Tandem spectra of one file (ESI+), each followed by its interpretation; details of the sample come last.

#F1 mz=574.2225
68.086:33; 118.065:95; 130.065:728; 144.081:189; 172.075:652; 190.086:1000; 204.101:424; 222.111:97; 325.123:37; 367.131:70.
Small ions: 144.081 C10H10N+, 130.065 C9H8N+, 118.065 C8H8N+. Often a marker: 130.065 (indole methylene); isomers are possible. Candidate ion formulas, none certain: C36H32NO6+ (96% of fragment height). RT 1954 s.

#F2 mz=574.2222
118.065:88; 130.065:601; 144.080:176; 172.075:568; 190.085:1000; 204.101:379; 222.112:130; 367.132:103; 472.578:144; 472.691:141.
Small ions: 144.080 C10H10N+, 130.065 C9H8N+, 118.065 C8H8N+. Often a marker: 130.065 (indole methylene); isomers are possible. RT 1962 s.

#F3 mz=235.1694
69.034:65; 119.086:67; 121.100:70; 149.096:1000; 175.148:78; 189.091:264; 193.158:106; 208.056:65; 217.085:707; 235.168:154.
Best ion formula, uncertain: C15H23O2+. RT 1962 s.
Peak formulas, by exact mass: 69.034 C4H5O+; 119.086 C9H11+; 121.100 C9H13+; 149.096 C10H13O+; 175.148 C13H19+; 193.158 C13H21O+; 235.168 C15H23O2+ precursor

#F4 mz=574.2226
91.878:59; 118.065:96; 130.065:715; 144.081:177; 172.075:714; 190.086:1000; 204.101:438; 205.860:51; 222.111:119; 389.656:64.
Small ions: 144.081 C10H10N+, 130.065 C9H8N+, 118.065 C8H8N+. Often a marker: 130.065 (indole methylene); isomers are possible. Candidate ion formulas, none certain: C36H32NO6+ (79% of fragment height). RT 1960 s.

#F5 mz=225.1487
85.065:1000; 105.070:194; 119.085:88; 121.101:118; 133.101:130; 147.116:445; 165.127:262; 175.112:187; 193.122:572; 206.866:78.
[M+H]+ of C13H20O3; best candidate, uncertain: Methyl jasmonate, CCC=CCC1C(=O)CCC1CC(=O)OC. RT 1954 s.
Peak formulas, by exact mass: 85.065 C5H9O+; 105.070 C8H9+; 119.085 C9H11+; 121.101 C9H13+; 133.101 C10H13+; 147.116 C11H15+; 165.127 C11H17O+; 175.112 C12H15O+; 193.122 C12H17O2+
Candidates for C13H20O3 [M+H]+, with the chance of each: Methyl jasmonate, CCC=CCC1C(=O)CCC1CC(=O)OC 56%; not listed 44%

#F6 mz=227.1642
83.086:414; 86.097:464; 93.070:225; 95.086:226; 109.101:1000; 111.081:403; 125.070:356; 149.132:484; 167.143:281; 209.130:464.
Mass differences fit C2H4O2 to 167.143. Small ions: 109.101 C8H13+, 95.086 C7H11+, 93.070 C7H9+, 83.086 C6H11+. RT 1974 s.

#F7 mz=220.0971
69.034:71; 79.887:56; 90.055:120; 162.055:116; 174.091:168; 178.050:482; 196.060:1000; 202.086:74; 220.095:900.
Best ion formula, uncertain: C12H14NO3+. RT 1961 s.

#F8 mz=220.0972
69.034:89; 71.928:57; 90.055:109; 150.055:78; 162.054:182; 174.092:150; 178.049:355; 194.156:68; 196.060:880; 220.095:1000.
Best ion formula, uncertain: C12H14NO3+. RT 1960 s.
Peak formulas, by exact mass: 69.034 C4H5O+; 90.055 C3H8NO2+; 150.055 C8H8NO2+; 162.054 C9H8NO2+; 174.092 C11H12NO+; 178.049 C9H8NO3+; 220.095 C12H14NO3+ precursor

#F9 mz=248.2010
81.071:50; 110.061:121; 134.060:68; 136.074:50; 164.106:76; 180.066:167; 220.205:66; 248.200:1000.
Ion C16H26NO+, likely [M+H]+ of C16H25NO; structure open. RT 1968 s.
Peak formulas, by exact mass: 81.071 C6H9+; 110.061 C6H8NO+; 134.060 C8H8NO+; 136.074 C8H10NO+; 164.106 C10H14NO+; 220.205 C15H26N+; 248.200 C16H26NO+ precursor

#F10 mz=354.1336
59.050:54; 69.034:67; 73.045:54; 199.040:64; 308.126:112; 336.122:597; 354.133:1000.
Best ion formula, uncertain: C20H20NO5+. A better scan would help confirm this. RT 1979 s.
Peak formulas, by exact mass: 59.050 C3H7O+; 69.034 C4H5O+; 199.040 C12H7O3+; 308.126 C19H18NO3+; 336.122 C20H18NO4+; 354.133 C20H20NO5+ precursor

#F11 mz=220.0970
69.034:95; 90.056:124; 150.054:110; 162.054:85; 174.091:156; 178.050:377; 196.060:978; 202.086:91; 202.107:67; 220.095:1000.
Best ion formula, uncertain: C12H14NO3+. RT 1964 s.

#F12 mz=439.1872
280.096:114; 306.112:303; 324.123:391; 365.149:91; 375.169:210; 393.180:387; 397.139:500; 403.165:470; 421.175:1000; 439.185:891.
Best ion formula, uncertain: C24H27N2O6+. RT 1955 s.
Peak formulas, by exact mass: 280.096 C17H14NO3+; 306.112 C19H16NO3+; 324.123 C19H18NO4+; 365.149 C21H21N2O4+; 375.169 C23H23N2O3+; 393.180 C23H25N2O4+; 397.139 C21H21N2O6+; 403.165 C24H23N2O4+; 421.175 C24H25N2O5+; 439.185 C24H27N2O6+ precursor

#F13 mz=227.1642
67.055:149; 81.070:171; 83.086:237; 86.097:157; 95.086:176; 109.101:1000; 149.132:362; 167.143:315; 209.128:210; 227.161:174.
Mass differences fit C2H4O2 to 167.143. Small ions: 149.132 C11H17+, 109.101 C8H13+, 95.086 C7H11+, 83.086 C6H11+, 81.070 C6H9+, 67.055 C5H7+. RT 1978 s.

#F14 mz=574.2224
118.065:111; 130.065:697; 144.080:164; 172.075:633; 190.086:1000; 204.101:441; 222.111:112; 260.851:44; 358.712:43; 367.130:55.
Small ions: 144.080 C10H10N+, 130.065 C9H8N+, 118.065 C8H8N+. Often a marker: 130.065 (indole methylene); isomers are possible. Candidate ion formulas, none certain: C36H32NO6+ (82% of fragment height). RT 1958 s.

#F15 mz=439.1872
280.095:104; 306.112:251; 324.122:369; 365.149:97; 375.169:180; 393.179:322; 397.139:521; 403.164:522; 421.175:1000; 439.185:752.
Best ion formula, uncertain: C24H27N2O6+. RT 1954 s.
Peak formulas, by exact mass: 280.095 C17H14NO3+; 306.112 C19H16NO3+; 324.122 C19H18NO4+; 365.149 C21H21N2O4+; 375.169 C23H23N2O3+; 393.179 C23H25N2O4+; 397.139 C21H21N2O6+; 403.164 C24H23N2O4+; 421.175 C24H25N2O5+; 439.185 C24H27N2O6+ precursor

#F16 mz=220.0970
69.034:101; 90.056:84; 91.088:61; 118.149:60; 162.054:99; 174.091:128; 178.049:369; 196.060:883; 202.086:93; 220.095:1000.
Best ion formula, uncertain: C12H14NO3+. RT 1965 s.

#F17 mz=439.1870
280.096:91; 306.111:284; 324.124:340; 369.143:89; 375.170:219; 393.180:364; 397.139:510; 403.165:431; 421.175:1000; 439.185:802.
Best ion formula, uncertain: C24H27N2O6+. RT 1957 s.
Peak formulas, by exact mass: 280.096 C17H14NO3+; 306.111 C19H16NO3+; 324.124 C19H18NO4+; 369.143 C20H21N2O5+; 375.170 C23H23N2O3+; 393.180 C23H25N2O4+; 397.139 C21H21N2O6+; 403.165 C24H23N2O4+; 421.175 C24H25N2O5+; 439.185 C24H27N2O6+ precursor

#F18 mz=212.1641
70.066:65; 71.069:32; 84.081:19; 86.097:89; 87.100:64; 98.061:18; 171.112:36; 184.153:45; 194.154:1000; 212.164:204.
Ion C12H22NO2+, likely [M+H]+ of C12H21NO2; structure open. RT 1973 s.
Peak formulas, by exact mass: 70.066 C4H8N+; 86.097 C5H12N+; 194.154 C12H20NO+; 212.164 C12H22NO2+ precursor

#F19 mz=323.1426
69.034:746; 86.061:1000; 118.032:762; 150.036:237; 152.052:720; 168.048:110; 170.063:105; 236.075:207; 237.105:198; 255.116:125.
Best ion formula, uncertain: C16H23N2O3S+. RT 1954 s.
Peak formulas, by exact mass: 69.034 C4H5O+; 86.061 C4H8NO+; 118.032 C4H8NOS+; 150.036 C8H8NS+; 152.052 C8H10NS+; 168.048 C8H10NOS+; 170.063 C8H12NOS+; 236.075 C12H14NO2S+; 237.105 C12H17N2OS+; 255.116 C12H19N2O2S+

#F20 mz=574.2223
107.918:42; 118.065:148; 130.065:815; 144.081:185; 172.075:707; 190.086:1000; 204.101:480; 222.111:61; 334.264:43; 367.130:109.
Small ions: 144.081 C10H10N+, 130.065 C9H8N+, 118.065 C8H8N+. Often a marker: 130.065 (indole methylene); isomers are possible. Candidate ion formulas, none certain: C22H37N3NaO13+ (90% of fragment height); C28H36N3O8S+ (87% of fragment height). RT 1956 s.

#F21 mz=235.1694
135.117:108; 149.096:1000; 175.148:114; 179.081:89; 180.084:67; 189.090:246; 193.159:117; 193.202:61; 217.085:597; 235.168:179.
Best ion formula, uncertain: C15H23O2+. RT 1964 s.
Peak formulas, by exact mass: 135.117 C10H15+; 149.096 C10H13O+; 175.148 C13H19+; 193.159 C13H21O+; 235.168 C15H23O2+ precursor

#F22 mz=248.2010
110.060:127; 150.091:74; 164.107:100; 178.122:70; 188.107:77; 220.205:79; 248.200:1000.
Ion C16H26NO+, likely [M+H]+ of C16H25NO; structure open. RT 1972 s.
Peak formulas, by exact mass: 110.060 C6H8NO+; 150.091 C9H12NO+; 164.107 C10H14NO+; 178.122 C11H16NO+; 220.205 C15H26N+; 248.200 C16H26NO+ precursor

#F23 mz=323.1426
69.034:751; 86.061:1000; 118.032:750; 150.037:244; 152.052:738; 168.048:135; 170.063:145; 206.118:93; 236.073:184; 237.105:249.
Best ion formula, uncertain: C16H23N2O3S+. RT 1955 s.
Peak formulas, by exact mass: 69.034 C4H5O+; 86.061 C4H8NO+; 118.032 C4H8NOS+; 150.037 C8H8NS+; 152.052 C8H10NS+; 168.048 C8H10NOS+; 170.063 C8H12NOS+; 206.118 C12H16NO2+; 236.073 C12H14NO2S+; 237.105 C12H17N2OS+

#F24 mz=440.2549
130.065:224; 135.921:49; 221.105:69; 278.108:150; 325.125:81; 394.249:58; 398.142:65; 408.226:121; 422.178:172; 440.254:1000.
Mass differences fit CH4O to 408.226, CH2O2 to 394.249. Small ions: 130.065 C9H8N+. Often a marker: 130.065 (indole methylene); isomers are possible. RT 1959 s.

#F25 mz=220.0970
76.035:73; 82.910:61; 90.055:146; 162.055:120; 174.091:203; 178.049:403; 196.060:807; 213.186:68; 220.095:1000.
Best ion formula, uncertain: C12H14NO3+. RT 1967 s.
Peak formulas, by exact mass: 90.055 C3H8NO2+; 162.055 C9H8NO2+; 174.091 C11H12NO+; 178.049 C9H8NO3+; 220.095 C12H14NO3+ precursor

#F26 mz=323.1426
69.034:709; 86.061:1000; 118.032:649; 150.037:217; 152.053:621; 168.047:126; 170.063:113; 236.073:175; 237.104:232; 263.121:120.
Best ion formula, uncertain: C16H23N2O3S+. RT 1952 s.
Peak formulas, by exact mass: 69.034 C4H5O+; 86.061 C4H8NO+; 118.032 C4H8NOS+; 150.037 C8H8NS+; 152.053 C8H10NS+; 168.047 C8H10NOS+; 170.063 C8H12NOS+; 236.073 C12H14NO2S+; 237.104 C12H17N2OS+; 263.121 C14H19N2OS+

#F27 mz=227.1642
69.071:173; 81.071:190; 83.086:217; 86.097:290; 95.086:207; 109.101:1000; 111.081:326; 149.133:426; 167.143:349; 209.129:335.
Mass differences fit C2H4O2 to 167.143. Small ions: 149.133 C11H17+, 109.101 C8H13+, 95.086 C7H11+, 83.086 C6H11+, 81.071 C6H9+, 69.071 C5H9+. RT 1975 s.

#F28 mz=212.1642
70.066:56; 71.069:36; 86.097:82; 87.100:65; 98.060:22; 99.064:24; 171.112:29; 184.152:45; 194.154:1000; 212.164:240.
Ion C12H22NO2+, likely [M+H]+ of C12H21NO2; structure open. RT 1972 s.
Peak formulas, by exact mass: 70.066 C4H8N+; 86.097 C5H12N+; 194.154 C12H20NO+; 212.164 C12H22NO2+ precursor

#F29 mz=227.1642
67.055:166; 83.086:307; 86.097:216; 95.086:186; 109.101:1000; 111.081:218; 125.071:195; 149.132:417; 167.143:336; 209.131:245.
Mass differences fit C2H4O2 to 167.143. Small ions: 149.132 C11H17+, 109.101 C8H13+, 95.086 C7H11+, 83.086 C6H11+, 67.055 C5H7+. RT 1976 s.

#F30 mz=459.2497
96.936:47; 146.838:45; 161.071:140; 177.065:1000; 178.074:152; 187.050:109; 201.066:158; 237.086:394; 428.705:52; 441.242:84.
Candidate ion formulas, none certain: C25H35N2O6+ (84% of fragment height). RT 1978 s.

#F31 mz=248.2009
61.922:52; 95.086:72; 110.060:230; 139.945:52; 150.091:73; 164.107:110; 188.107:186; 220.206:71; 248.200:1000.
Ion C16H26NO+, likely [M+H]+ of C16H25NO; structure open. RT 1980 s.
Peak formulas, by exact mass: 95.086 C7H11+; 110.060 C6H8NO+; 150.091 C9H12NO+; 164.107 C10H14NO+; 220.206 C15H26N+; 248.200 C16H26NO+ precursor

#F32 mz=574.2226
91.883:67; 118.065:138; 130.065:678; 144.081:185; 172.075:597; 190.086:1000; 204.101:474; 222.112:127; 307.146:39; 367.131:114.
Small ions: 144.081 C10H10N+, 130.065 C9H8N+, 118.065 C8H8N+. Often a marker: 130.065 (indole methylene); isomers are possible. Candidate ion formulas, none certain: C36H32NO6+ (95% of fragment height). RT 1957 s.

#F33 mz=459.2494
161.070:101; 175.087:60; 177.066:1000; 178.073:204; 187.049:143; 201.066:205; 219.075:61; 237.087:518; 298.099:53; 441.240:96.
Candidate ion formulas, none certain: C25H35N2O6+ (87% of fragment height). Top candidate: [M+H]+ of C25H34N2O6. If C25H35N2O6+: fragment formulas: 441.240 C25H33N2O5+, 237.087 C11H13N2O4+, 219.075 C11H11N2O3+, 201.066 C11H9N2O2+, 187.049 C10H7N2O2+, 177.066 C9H9N2O2+, 175.087 C10H11N2O+, 161.070 C9H9N2O+. RT 1979 s.

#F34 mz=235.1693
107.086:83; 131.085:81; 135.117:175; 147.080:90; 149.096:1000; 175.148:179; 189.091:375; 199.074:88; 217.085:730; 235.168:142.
Best ion formula, uncertain: C15H23O2+. RT 1967 s.
Peak formulas, by exact mass: 107.086 C8H11+; 131.085 C10H11+; 135.117 C10H15+; 147.080 C10H11O+; 149.096 C10H13O+; 175.148 C13H19+; 235.168 C15H23O2+ precursor

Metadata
Sample origin: Streptomyces coelicolor
MS platform: Diones UltiMate 3000
Preparation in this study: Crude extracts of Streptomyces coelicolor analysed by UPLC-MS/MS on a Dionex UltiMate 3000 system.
Data set: Streptomyces data August 2019
